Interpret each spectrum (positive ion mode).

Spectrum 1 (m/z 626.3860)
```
[129.1019, 593] C6H13N2O+
[169.1296, 301]
[186.1264, 1000] C13H16N+
[197.1276, 288] C10H17N2O2+
[198.1374, 116]
[211.1521, 156]
[281.1616, 186]
[299.1736, 176]
[328.2203, 216]
[328.2477, 157]
[329.2404, 96] C17H33N2O4+
[623.0457, 486]
[624.0198, 128]
[624.0635, 124]
```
Best ion formula, uncertain: C29H52N7O8+. A better scan would help confirm this. Estimated probability 0.73. Retention 201 s.

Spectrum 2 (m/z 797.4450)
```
[212.1010, 451]
[214.1157, 359]
[229.1259, 81]
[260.1576, 183]
[299.2023, 90]
[325.1840, 295]
[326.1810, 79]
[327.2149, 99]
[471.2473, 1000]
[472.2600, 328]
[521.2681, 107]
[584.3419, 95]
[651.3932, 132] C29H51N10O7+
[797.4391, 106]
```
Best ion formula, uncertain: C35H61N10O11+. Estimated probability 0.75. Retention 218 s.

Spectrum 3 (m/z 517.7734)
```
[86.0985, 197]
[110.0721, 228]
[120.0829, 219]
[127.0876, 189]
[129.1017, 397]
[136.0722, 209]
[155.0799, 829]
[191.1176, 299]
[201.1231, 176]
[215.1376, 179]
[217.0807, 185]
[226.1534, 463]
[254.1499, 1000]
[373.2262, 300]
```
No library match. No formula scored well. Small ions: 127.0876 C6H11N2O+. Retention 224 s.

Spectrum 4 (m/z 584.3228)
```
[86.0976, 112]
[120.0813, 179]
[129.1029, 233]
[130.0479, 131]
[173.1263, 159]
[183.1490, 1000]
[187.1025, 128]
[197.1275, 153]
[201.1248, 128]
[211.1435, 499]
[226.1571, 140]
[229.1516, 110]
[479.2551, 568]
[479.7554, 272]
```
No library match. No formula scored well. Small ions: 120.0813 C8H10N+, 86.0976 C5H12N+. Commonly read as 120.0813 (phenylalanine immonium), though other structures fit. Retention 231 s.

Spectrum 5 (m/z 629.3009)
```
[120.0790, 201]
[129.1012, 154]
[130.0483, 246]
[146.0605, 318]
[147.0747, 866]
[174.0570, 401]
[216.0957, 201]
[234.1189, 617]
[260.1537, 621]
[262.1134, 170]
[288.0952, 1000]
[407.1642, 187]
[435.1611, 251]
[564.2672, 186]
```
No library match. No formula scored well. Small ions: 147.0747 C5H11N2O3+. Retention 237 s.

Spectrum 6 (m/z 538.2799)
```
[126.0231, 102] C2H8NO3S+
[148.0034, 1000]
[149.0043, 49]
[210.0570, 52]
[223.1372, 49] C10H23O3S+
[413.2679, 91]
[462.2677, 47]
[484.2470, 62]
[502.2564, 78]
[518.2210, 124]
[519.2423, 90]
[520.2054, 60]
[520.2779, 85]
[536.2414, 48]
```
C26H45NNaO7S+; most likely C26H45NO7S as [M+Na]+. No structure assigned. Likely class: Steroids and steroid derivatives. Estimated probability 0.99. Retention 251 s.
Candidates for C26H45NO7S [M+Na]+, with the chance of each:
- taurohyocholic acid, CC(CCC(=O)NCCS(=O)(=O)O)C1CCC2C3C(O)C(O)C4CC(O)CCC4(C)C3CCC12C (0.30)
- CC(CCC(=O)NCCS(=O)(=O)O)C1CCC2C3(O)CCC4CC(O)CCC4(C)C3CC(O)C12C (0.05)
- CC(CCC(=O)NCCS(=O)(=O)O)C1CCC2C3C(O)CC4CC(O)CCC4(C)C3(O)CCC12C (0.04)
- CC(CCC(=O)NCCS(=O)(=O)O)C1CCC2C3CC(O)C4CC(O)CCC4(C)C3CC(O)C12C (0.04)
- not listed (0.57)

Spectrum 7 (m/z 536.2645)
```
[86.0977, 52] C5H12N+
[120.0759, 46]
[129.1001, 77]
[148.0032, 1000]
[159.0912, 41]
[183.1471, 41]
[209.0691, 39]
[393.2419, 157]
[411.2502, 187]
[412.2548, 80]
[502.2532, 79]
[518.2502, 216] C26H41NNaO6S+ (H2O lost)
[519.2584, 95]
[520.2615, 57]
```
Tentatively CC(CCC(=O)NCCS(=O)(=O)O)C1CCC2C3C(O)CC4CC(O)CCC4(C)C3CC(=O)C12C or a related isomer (C26H43NO7S, [M+Na]+). Likely class: Steroids and steroid derivatives. Estimated probability 0.60. Retention 266 s.

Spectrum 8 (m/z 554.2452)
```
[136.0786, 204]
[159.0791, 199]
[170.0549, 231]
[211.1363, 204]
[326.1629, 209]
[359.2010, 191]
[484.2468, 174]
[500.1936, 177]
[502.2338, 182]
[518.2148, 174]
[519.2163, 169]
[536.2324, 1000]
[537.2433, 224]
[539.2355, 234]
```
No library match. Formula candidates: C29H36N3O8+, score 0.12. Precursor loses H2O to 536.2324. Retention 278 s.

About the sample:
Organism: Mus musculus
MS platform: maXis
Study design: Antibiotic-treated mice were gavaged with individual bile acids (glycocholic, taurocholic, tyrosocholic, or a phenylalanocholic/leucocholic/tyrosocholic mix) or vehicle. Tissues and blood from many body sites were profiled by LC-MS to map bile acid distribution.
Extract: methanol-water (7:3)
Material: duodenum
Method: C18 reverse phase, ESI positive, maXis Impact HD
Health: healthy
Background: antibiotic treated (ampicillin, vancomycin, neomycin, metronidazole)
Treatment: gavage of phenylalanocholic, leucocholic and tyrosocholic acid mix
Data set: Antibiotic Mice All Tissue
Tags: Antibiotics, Bile Acids, Mice tissue
Repository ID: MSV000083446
